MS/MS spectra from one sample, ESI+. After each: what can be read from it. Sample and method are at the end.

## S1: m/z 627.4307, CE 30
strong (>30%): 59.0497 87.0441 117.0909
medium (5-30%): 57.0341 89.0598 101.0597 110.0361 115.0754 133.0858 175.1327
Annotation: Ion formula probably C31H63O12+. Another ion of the same compound would help confirm this. Elutes at 799 s.
Annotated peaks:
175.1327 C9H19O3+
117.0909 C6H13O2+
115.0754 C6H11O2+
101.0597 C5H9O2+
89.0598 C4H9O2+
87.0441 C4H7O2+
59.0497 C3H7O+
57.0341 C3H5O+

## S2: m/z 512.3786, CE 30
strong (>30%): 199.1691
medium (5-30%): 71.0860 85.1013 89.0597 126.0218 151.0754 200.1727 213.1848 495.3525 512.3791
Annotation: C25H54NO9+; most likely C25H50O9 as [M+NH4]+. No structure assigned. Elutes at 799 s.
Ranked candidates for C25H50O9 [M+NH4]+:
CCCCCCCCCC(=O)OCCOCCOCCOCCOCCOCCOCCOC (10%)
CCCCCCC(CC)C(=O)OCCOCCOCCOCCOCCOCCOCCOC (in silico) (4%)
something else (86%)
Annotated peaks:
512.3791 precursor
495.3525 C25H51O9+ loss of NH3
213.1848 C13H25O2+
199.1691 C12H23O2+
151.0754 C9H11O2+
89.0597 C4H9O2+
85.1013 C6H13+
71.0860 C5H11+

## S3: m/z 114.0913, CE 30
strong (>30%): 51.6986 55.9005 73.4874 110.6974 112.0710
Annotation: Ion formula probably C6H12NO+. This scan alone may not settle the call. Much of the strong signal is not assigned to this ion. Elutes at 800 s.

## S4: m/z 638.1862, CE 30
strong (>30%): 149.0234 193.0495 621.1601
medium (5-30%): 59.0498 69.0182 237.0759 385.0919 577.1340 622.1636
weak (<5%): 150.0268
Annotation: C32H32NO13+; most likely C32H28O13 as [M+NH4]+. No structure assigned. Elutes at 801 s.
Ranked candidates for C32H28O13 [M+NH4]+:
O=C1OCCOCCOC(=O)c2ccc(cc2)C(=O)OCCOC(=O)c2ccc(cc2)C(=O)OCCOC(=O)c2ccc1cc2 (49%)
something else (51%)
Annotated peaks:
621.1601 C32H29O13+ loss of NH3
577.1340 C30H25O12+ loss of C2H7NO
385.0919 C20H17O8+
237.0759 C12H13O5+
193.0495 C10H9O4+
149.0234 C8H5O3+
59.0498 C3H7O+

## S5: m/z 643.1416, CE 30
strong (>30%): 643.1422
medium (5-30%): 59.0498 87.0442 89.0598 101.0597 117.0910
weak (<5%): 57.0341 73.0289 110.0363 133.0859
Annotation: Ion formula probably C32H28NaO13+. Another ion of the same compound would help confirm this. Elutes at 802 s.
Annotated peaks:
643.1422 precursor
117.0910 C6H13O2+
110.0363 C6H6O2+•
101.0597 C5H9O2+
89.0598 C4H9O2+
87.0442 C4H7O2+
73.0289 C3H5O2+
59.0498 C3H7O+
57.0341 C3H5O+

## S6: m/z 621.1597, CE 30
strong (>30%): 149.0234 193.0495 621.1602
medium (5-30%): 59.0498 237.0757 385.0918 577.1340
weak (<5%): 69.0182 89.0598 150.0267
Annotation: [M+H]+ of C32H28O13; best candidate, uncertain: O=C1OCCOCCOC(=O)c2ccc(cc2)C(=O)OCCOC(=O)c2ccc(cc2)C(=O)OCCOC(=O)c2ccc1cc2. Elutes at 802 s.
Ranked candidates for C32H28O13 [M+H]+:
O=C1OCCOCCOC(=O)c2ccc(cc2)C(=O)OCCOC(=O)c2ccc(cc2)C(=O)OCCOC(=O)c2ccc1cc2 (55%)
something else (45%)
Annotated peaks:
621.1602 precursor
577.1340 C30H25O12+ loss of C2H4O
385.0918 C20H17O8+
237.0757 C12H13O5+
193.0495 C10H9O4+
149.0234 C8H5O3+
59.0498 C3H7O+

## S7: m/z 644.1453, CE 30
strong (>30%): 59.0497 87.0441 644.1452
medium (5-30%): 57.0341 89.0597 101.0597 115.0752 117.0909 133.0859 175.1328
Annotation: Small ions: 117.0909 C6H13O2+, 115.0752 C6H11O2+, 101.0597 C5H9O2+, 89.0597 C4H9O2+, 87.0441 C4H7O2+, 59.0497 C3H7O+, 57.0341 C3H5O+. The spectrum may be mixed. Elutes at 802 s.

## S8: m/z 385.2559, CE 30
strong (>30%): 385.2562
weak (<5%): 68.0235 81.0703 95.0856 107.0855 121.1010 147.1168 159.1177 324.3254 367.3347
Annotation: Small ions: 147.1168 C11H15+, 121.1010 C9H13+, 107.0855 C8H11+, 95.0856 C7H11+, 81.0703 C6H9+. Elutes at 803 s.

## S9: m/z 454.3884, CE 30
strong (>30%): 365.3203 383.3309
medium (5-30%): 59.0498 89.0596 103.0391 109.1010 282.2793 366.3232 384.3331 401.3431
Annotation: Likely 5beta-cholestane-3alpha,7alpha,12alpha,26-tetrol, CC(CO)CCCC(C)C1CCC2C3C(O)CC4CC(O)CCC4(C)C3CC(O)C12C or a close isomer (C27H48O4, [M+NH4]+). Class: Steroids and steroid derivatives. Elutes at 803 s.
Ranked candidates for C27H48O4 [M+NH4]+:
Cholestane-3,7,12,25-tetrol, CC(CCCC(C)(C)O)C1CCC2C3C(O)CC4CC(O)CCC4(C)C3CC(O)C12C (11%)
5beta-cholestane-3alpha,7alpha,12alpha,26-tetrol, CC(CO)CCCC(C)C1CCC2C3C(O)CC4CC(O)CCC4(C)C3CC(O)C12C (8%)
5beta-cholestane-3alpha,7alpha,12alpha,24-tetrol, CC(C)C(O)CCC(C)C1CCC2C3C(O)CC4CC(O)CCC4(C)C3CC(O)C12C (5%)
5beta-Cholestane-3alpha,7alpha,12alpha,23-tetrol, CC(C)CC(O)CC(C)C1CCC2C3C(O)CC4CC(O)CCC4(C)C3CC(O)C12C (3%)
something else (73%)
Annotated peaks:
383.3309 C27H43O+ loss of H9NO3
365.3203 C27H41+ loss of H11NO4
282.2793 C18H36NO+
109.1010 C8H13+
103.0391 C4H7O3+
59.0498 C3H7O+

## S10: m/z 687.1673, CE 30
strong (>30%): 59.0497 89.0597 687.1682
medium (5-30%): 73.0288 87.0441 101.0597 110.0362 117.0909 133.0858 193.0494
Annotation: Small ions: 117.0909 C6H13O2+, 101.0597 C5H9O2+, 89.0597 C4H9O2+, 87.0441 C4H7O2+, 73.0288 C3H5O2+, 59.0497 C3H7O+. Elutes at 804 s.

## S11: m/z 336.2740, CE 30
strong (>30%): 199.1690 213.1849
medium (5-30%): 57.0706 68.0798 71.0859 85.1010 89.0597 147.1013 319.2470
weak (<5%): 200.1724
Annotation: C17H38NO5+; most likely C17H34O5 as [M+NH4]+. No structure assigned. Much of the strong signal is not assigned to this ion. Elutes at 804 s.

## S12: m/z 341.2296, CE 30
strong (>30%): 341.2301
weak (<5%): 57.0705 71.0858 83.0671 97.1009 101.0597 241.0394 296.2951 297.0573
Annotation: Composition C17H34NaO5+; not identified further. Another ion of the same compound would help confirm this. Elutes at 804 s.

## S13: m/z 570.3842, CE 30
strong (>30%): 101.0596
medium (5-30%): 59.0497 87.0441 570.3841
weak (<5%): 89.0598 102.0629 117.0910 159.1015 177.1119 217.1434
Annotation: Ion formula probably C27H56NO11+. Elutes at 805 s.
Annotated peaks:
570.3841 precursor
101.0596 C5H9O2+
87.0441 C4H7O2+
59.0497 C3H7O+

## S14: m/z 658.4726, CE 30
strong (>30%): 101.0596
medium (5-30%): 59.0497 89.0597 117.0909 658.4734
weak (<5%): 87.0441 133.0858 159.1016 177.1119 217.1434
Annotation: C32H68NO12+; most likely C32H64O12 as [M+NH4]+. No structure assigned. Elutes at 805 s.
Ranked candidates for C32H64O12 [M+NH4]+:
CC(=O)OC(C)COC(C)COC(C)COC(C)COC(C)COC(C)COC(C)COC(C)COC(C)COC(C)CO (in silico) (6%)
CC(=O)OCC(C)OCC(C)OCC(C)OCC(C)OCC(C)OCC(C)OCC(C)OCC(C)OCC(C)OCC(C)O (in silico) (4%)
CCC(=O)OCCOCC(C)OCC(C)OCC(C)OCC(C)OCC(C)OCC(C)OCC(C)OCC(C)OCC(C)O (in silico) (3%)
something else (87%)
Annotated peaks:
658.4734 precursor
117.0909 C6H13O2+
101.0596 C5H9O2+
89.0597 C4H9O2+
59.0497 C3H7O+

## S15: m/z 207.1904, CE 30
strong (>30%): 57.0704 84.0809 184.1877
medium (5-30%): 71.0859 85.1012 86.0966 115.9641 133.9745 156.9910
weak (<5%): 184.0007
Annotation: Unassigned. Elutes at 805 s.

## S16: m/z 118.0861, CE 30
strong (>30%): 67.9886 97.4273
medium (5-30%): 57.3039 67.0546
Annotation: Ion formula probably C5H12NO2+. This scan alone may not settle the call. Much of the strong signal is not assigned to this ion. Elutes at 806 s.

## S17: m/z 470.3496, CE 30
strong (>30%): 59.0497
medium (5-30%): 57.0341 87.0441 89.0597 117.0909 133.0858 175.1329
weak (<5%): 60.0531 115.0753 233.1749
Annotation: C23H50NO8+; most likely C23H46O8 as [M+NH4]+. No structure assigned. The selected precursor is its M+2 isotope peak. Elutes at 806 s.

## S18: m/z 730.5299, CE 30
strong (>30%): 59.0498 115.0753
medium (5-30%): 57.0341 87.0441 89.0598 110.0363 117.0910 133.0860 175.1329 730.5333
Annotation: C36H76NO13+; most likely C36H72O13 as [M+NH4]+. No structure assigned. Elutes at 806 s.
Ranked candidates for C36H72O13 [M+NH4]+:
CC(O)COC(C)COC(C)COC(C)COC(C)COC(C)COC(C)COC(C)COC(C)COC(C)COC(C)COCC1CO1 (in silico) (11%)
CC(CO)OCC(C)OCC(C)OCC(C)OCC(C)OCC(C)OCC(C)OCC(C)OCC(C)OCC(C)OCC(C)OCC1CO1 (in silico) (3%)
something else (86%)
Annotated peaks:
730.5333 precursor
175.1329 C9H19O3+
117.0910 C6H13O2+
115.0753 C6H11O2+
110.0363 C6H6O2+•
89.0598 C4H9O2+
87.0441 C4H7O2+
59.0498 C3H7O+
57.0341 C3H5O+

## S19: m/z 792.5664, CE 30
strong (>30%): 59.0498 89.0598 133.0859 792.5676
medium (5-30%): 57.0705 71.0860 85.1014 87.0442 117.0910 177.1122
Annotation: [M+NH4]+ of C38H78O15; a weak lead is CCCCCCCCCCOCCOCCOCCOCCOCCOCCOCCOCCOCCOCCOCCOCCOCCOCCO or something close to it. Elutes at 808 s.
Ranked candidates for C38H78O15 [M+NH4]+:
CCCCCCCCCCOCCOCCOCCOCCOCCOCCOCCOCCOCCOCCOCCOCCOCCOCCO (69%)
something else (31%)
Annotated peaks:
792.5676 precursor
177.1122 C8H17O4+
117.0910 C6H13O2+
89.0598 C4H9O2+
87.0442 C4H7O2+
85.1014 C6H13+
71.0860 C5H11+
59.0498 C3H7O+
57.0705 C4H9+

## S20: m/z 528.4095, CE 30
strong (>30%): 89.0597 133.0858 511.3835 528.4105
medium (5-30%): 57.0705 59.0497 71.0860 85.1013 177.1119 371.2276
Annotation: [M+NH4]+ of C26H54O9; a weak lead is CCCCCCCCCCOCCOCCOCCOCCOCCOCCOCCOCCO or something close to it. Elutes at 808 s.
Ranked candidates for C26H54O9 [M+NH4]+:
CCCCCCCCCCOCCOCCOCCOCCOCCOCCOCCOCCO (58%)
CC(C)CCCCCCCOCCOCCOCCOCCOCCOCCOCCOCCO (4%)
something else (38%)
Annotated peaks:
528.4105 precursor
511.3835 C26H55O9+ loss of NH3
371.2276 C16H35O9+
177.1119 C8H17O4+
89.0597 C4H9O2+
85.1013 C6H13+
71.0860 C5H11+
59.0497 C3H7O+
57.0705 C4H9+

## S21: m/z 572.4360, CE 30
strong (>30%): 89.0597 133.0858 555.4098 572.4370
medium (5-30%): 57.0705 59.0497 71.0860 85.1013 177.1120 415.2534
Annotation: [M+NH4]+ of C28H58O10; a weak lead is CCCCCCCCCCOCCOCCOCCOCCOCCOCCOCCOCCOCCO or something close to it. Elutes at 808 s.
Ranked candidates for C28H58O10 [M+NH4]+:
CCCCCCCCCCOCCOCCOCCOCCOCCOCCOCCOCCOCCO (52%)
CC(C)CCCCCCCOCCOCCOCCOCCOCCOCCOCCOCCOCCO (4%)
something else (44%)
Annotated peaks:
572.4370 precursor
555.4098 C28H59O10+ loss of NH3
415.2534 C18H39O10+
177.1120 C8H17O4+
89.0597 C4H9O2+
85.1013 C6H13+
71.0860 C5H11+
59.0497 C3H7O+
57.0705 C4H9+

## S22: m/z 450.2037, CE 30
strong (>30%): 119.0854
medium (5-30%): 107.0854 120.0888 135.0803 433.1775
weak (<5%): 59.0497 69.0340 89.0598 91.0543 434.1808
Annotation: Losses from the precursor: NH3 to 433.1775. Small ions: 135.0803 C9H11O+, 119.0854 C9H11+, 107.0854 C8H11+. Tentative formulas, best first: C25H28N3O5+, score 0.14; C20H33N3NaO5S+, score 0.11; C28H29NNaO3+, score 0.09. Elutes at 808 s.

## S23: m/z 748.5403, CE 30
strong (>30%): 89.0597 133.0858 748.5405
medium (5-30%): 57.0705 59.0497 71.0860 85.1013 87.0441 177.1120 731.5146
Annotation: [M+NH4]+ of C36H74O14; a weak lead is CCCCCCCCCCOCCOCCOCCOCCOCCOCCOCCOCCOCCOCCOCCOCCOCCO or something close to it. Elutes at 809 s.
Ranked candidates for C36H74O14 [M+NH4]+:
CCCCCCCCCCOCCOCCOCCOCCOCCOCCOCCOCCOCCOCCOCCOCCOCCO (63%)
something else (37%)
Annotated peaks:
748.5405 precursor
731.5146 C36H75O14+ loss of NH3
177.1120 C8H17O4+
89.0597 C4H9O2+
87.0441 C4H7O2+
85.1013 C6H13+
71.0860 C5H11+
59.0497 C3H7O+
57.0705 C4H9+

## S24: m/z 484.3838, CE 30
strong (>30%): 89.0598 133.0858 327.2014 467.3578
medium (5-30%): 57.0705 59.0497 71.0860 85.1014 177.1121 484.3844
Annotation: [M+NH4]+ of C24H50O8; a weak lead is CCCCCCCCCCOCCOCCOCCOCCOCCOCCOCCO or something close to it. Elutes at 809 s.
Ranked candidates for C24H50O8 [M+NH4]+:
CCCCCCCCCCOCCOCCOCCOCCOCCOCCOCCO (66%)
something else (34%)
Annotated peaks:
484.3844 precursor
467.3578 C24H51O8+ loss of NH3
327.2014 C14H31O8+
177.1121 C8H17O4+
89.0598 C4H9O2+
85.1014 C6H13+
71.0860 C5H11+
59.0497 C3H7O+
57.0705 C4H9+

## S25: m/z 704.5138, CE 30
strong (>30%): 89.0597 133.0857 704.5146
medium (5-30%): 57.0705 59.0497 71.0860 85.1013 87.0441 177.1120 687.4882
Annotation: [M+NH4]+ of C34H70O13; a weak lead is CCCCCCCCCCOCCOCCOCCOCCOCCOCCOCCOCCOCCOCCOCCOCCO or something close to it. Elutes at 810 s.
Ranked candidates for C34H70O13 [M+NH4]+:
CCCCCCCCCCOCCOCCOCCOCCOCCOCCOCCOCCOCCOCCOCCOCCO (52%)
something else (48%)
Annotated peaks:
704.5146 precursor
687.4882 C34H71O13+ loss of NH3
177.1120 C8H17O4+
89.0597 C4H9O2+
87.0441 C4H7O2+
85.1013 C6H13+
71.0860 C5H11+
59.0497 C3H7O+
57.0705 C4H9+

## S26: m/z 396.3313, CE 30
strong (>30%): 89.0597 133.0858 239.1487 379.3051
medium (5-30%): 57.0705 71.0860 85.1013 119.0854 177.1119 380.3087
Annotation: [M+NH4]+ of C20H42O6; a weak lead is 2-[2-[2-[2-(2-decoxyethoxy)ethoxy]ethoxy]ethoxy]ethanol, CCCCCCCCCCOCCOCCOCCOCCOCCO or something close to it. Elutes at 810 s.
Ranked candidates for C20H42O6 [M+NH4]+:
2-[2-[2-[2-(2-decoxyethoxy)ethoxy]ethoxy]ethoxy]ethanol, CCCCCCCCCCOCCOCCOCCOCCOCCO (55%)
CCCCC(C)CCCCOCCOCCOCCOCCOCCO (6%)
CCCCCC(CCC)COCCOCCOCCOCCOCCO (4%)
something else (35%)
Annotated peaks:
379.3051 C20H43O6+ loss of NH3
239.1487 C10H23O6+
177.1119 C8H17O4+
119.0854 C9H11+
89.0597 C4H9O2+
85.1013 C6H13+
71.0860 C5H11+
57.0705 C4H9+

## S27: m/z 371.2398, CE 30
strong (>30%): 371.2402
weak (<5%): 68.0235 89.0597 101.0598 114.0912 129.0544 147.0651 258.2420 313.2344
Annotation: Ion formula probably C18H36NaO6+. This scan alone may not settle the call. Elutes at 811 s.
Annotated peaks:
371.2402 precursor
313.2344 C16H34NaO4+ loss of C2H2O2
147.0651 C6H11O4+
129.0544 C6H9O3+
101.0598 C5H9O2+
89.0597 C4H9O2+

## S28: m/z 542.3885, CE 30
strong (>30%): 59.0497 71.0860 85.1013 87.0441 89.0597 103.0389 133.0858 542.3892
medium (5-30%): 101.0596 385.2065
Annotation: Likely CCCCCCCCCCOCCOCCOCCOCCOCCOCCOCCOCC(=O)O or a close isomer (C26H52O10, [M+NH4]+). Class: Carboxylic acids and derivatives. Elutes at 811 s.
Ranked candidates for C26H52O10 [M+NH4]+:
CCCCCCCCCCOCCOCCOCCOCCOCCOCCOCCOCC(=O)O (75%)
something else (25%)
Annotated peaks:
542.3892 precursor
385.2065 C16H33O10+
103.0389 C4H7O3+
101.0596 C5H9O2+
89.0597 C4H9O2+
87.0441 C4H7O2+
85.1013 C6H13+
71.0860 C5H11+
59.0497 C3H7O+

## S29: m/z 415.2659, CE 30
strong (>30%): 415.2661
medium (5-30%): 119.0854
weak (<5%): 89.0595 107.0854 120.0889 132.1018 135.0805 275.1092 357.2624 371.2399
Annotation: [M+Na]+ of C20H40O7; a weak lead is 2-[2-[2-[2-(2-decoxyethoxy)ethoxy]ethoxy]ethoxy]acetic acid, CCCCCCCCCCOCCOCCOCCOCCOCC(=O)O or something close to it. Elutes at 811 s.
Ranked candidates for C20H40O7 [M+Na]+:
2-[2-[2-[2-(2-decoxyethoxy)ethoxy]ethoxy]ethoxy]acetic acid, CCCCCCCCCCOCCOCCOCCOCCOCC(=O)O (68%)
something else (32%)
Annotated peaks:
415.2661 precursor
135.0805 C9H11O+
119.0854 C9H11+

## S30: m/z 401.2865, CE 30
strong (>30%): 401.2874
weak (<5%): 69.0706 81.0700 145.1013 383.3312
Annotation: Composition C20H42NaO6+; not identified further. Another ion of the same compound would help confirm this. Elutes at 812 s.

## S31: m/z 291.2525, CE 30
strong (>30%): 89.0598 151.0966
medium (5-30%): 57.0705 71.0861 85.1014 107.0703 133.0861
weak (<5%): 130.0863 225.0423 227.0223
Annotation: Likely 2-[2-(2-decoxyethoxy)ethoxy]ethanol, CCCCCCCCCCOCCOCCOCCO or a close isomer (C16H34O4, [M+H]+). Class: Organooxygen compounds. Elutes at 812 s.
Ranked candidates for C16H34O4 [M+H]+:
2-[2-(2-decoxyethoxy)ethoxy]ethanol, CCCCCCCCCCOCCOCCOCCO (72%)
something else (28%)
Annotated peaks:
151.0966 C6H15O4+
107.0703 C4H11O3+
85.1014 C6H13+
71.0861 C5H11+
57.0705 C4H9+

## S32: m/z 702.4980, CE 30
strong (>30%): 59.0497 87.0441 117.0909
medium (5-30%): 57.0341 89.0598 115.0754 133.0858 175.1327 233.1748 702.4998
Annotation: Tentative formulas, best first: C38H72NO8S+, score 0.69. Under C38H72NO8S+: fragments: 233.1748 C12H25O4+, 175.1327 C9H19O3+, 117.0909 C6H13O2+, 115.0754 C6H11O2+, 87.0441 C4H7O2+, 59.0497 C3H7O+, 57.0341 C3H5O+. Elutes at 812 s.

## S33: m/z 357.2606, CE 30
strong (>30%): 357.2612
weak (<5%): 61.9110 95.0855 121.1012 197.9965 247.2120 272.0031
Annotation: Composition C18H38NaO5+; not identified further. Another ion of the same compound would help confirm this. Elutes at 812 s.

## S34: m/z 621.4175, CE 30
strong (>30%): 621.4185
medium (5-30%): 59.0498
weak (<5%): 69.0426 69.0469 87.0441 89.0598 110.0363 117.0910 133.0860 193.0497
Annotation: [M+Na]+ of C30H62O11; a weak lead is CCCCCCCCCCOCCOCCOCCOCCOCCOCCOCCOCCOCCOCCO or something close to it. Class: Organooxygen compounds. Another ion of the same compound would help confirm this. Elutes at 812 s.
Annotated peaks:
621.4185 precursor
193.0497 C10H9O4+
117.0910 C6H13O2+
110.0363 C6H6O2+•
89.0598 C4H9O2+
87.0441 C4H7O2+
59.0498 C3H7O+

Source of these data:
Instrument: Thermo Scientific Q Exactive Plus
